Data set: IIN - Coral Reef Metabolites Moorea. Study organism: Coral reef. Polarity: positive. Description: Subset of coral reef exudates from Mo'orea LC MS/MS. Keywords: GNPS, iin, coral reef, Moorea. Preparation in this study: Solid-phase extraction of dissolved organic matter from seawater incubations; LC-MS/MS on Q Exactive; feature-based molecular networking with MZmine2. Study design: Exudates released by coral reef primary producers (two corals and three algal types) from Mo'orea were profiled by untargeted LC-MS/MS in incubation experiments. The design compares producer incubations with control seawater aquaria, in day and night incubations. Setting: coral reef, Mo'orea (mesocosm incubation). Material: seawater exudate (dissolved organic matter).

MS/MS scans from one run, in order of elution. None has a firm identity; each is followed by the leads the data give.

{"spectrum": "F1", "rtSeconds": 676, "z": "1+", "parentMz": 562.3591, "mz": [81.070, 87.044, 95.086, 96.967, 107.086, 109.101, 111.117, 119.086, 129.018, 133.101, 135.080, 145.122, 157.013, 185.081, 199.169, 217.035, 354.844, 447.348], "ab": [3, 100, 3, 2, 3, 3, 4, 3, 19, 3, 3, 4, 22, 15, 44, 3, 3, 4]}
Candidate ion formulas, none certain: C28H52NO10+, score 0.81. Under C28H52NO10+: fragments: 199.169 C12H23O2+, 185.081 C9H13O4+, 157.013 C6H5O5+, 129.018 C5H5O4+, 87.044 C4H7O2+.

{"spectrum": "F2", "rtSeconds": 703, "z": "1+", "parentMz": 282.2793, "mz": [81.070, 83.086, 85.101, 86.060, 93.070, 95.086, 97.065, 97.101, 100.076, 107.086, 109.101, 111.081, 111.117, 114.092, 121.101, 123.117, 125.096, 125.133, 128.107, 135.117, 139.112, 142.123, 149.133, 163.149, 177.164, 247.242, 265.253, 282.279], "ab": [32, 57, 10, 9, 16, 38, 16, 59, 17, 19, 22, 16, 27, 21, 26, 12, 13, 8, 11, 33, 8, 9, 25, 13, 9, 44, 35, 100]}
Tentatively the lipid FA 18:1 amide (C18H35NO, [M+H]+).
Assigned peaks: 81.070 = C6H9+; 83.086 = C6H11+; 85.101 = C6H13+; 86.060 = C4H8NO+; 93.070 = C7H9+; 95.086 = C7H11+; 97.065 = C6H9O+; 97.101 = C7H13+; 100.076 = C5H10NO+; 107.086 = C8H11+; 109.101 = C8H13+; 111.081 = C7H11O+; 111.117 = C8H15+; 114.092 = C6H12NO+; 121.101 = C9H13+; 123.117 = C9H15+; 125.096 = C8H13O+; 125.133 = C9H17+; 128.107 = C7H14NO+; 135.117 = C10H15+; 139.112 = C9H15O+; 142.123 = C8H16NO+; 149.133 = C11H17+; 247.242 = C18H31+ loss of H2O + NH3; 265.253 = C18H33O+ loss of NH3; 282.279 = C18H36NO+ precursor

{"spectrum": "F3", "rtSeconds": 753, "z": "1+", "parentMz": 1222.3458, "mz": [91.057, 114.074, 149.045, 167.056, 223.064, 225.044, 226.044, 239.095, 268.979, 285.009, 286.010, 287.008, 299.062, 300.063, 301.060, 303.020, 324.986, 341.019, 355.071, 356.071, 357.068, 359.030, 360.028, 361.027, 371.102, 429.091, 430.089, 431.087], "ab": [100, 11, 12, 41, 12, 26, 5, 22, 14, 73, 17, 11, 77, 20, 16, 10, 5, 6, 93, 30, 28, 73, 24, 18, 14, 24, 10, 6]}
Reads as siloxane background ion.

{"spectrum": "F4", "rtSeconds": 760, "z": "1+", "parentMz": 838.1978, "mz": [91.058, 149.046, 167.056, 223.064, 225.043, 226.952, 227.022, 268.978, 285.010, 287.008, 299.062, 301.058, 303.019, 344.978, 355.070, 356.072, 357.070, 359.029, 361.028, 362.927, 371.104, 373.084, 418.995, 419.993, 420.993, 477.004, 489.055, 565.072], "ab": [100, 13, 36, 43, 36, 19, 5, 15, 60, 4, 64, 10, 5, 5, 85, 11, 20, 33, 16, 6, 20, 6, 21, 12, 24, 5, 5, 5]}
Reads as siloxane background ion.

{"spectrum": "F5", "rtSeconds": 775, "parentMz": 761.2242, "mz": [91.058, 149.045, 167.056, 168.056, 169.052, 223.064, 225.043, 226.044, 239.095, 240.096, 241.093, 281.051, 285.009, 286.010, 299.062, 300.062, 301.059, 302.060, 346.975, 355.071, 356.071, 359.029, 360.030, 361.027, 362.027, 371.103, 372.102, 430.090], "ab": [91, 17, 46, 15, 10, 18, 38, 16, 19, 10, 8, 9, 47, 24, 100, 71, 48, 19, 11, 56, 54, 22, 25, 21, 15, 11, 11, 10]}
Small ions: 168.056 C10H6N3+.

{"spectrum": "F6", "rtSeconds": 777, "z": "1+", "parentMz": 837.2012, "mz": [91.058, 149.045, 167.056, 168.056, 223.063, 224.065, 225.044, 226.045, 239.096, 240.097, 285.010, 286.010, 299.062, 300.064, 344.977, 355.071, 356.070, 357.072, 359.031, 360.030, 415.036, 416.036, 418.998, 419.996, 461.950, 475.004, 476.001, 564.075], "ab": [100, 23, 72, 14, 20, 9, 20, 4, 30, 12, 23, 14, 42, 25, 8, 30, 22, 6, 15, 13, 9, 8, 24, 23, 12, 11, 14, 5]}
Reads as siloxane background ion.

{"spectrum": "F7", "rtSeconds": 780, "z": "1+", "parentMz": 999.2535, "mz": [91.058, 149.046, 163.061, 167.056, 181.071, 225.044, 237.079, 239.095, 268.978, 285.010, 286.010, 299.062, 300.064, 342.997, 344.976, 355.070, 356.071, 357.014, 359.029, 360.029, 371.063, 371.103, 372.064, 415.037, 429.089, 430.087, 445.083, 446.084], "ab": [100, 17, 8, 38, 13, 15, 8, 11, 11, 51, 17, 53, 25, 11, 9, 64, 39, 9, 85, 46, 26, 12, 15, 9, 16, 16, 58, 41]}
Reads as siloxane background ion.

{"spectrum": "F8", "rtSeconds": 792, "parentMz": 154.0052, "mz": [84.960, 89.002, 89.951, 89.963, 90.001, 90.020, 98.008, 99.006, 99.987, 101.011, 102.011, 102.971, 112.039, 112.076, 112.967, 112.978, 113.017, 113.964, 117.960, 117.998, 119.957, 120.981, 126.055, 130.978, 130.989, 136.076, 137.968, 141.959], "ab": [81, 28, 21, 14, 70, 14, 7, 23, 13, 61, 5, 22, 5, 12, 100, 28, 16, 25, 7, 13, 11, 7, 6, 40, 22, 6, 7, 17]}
Unknown.
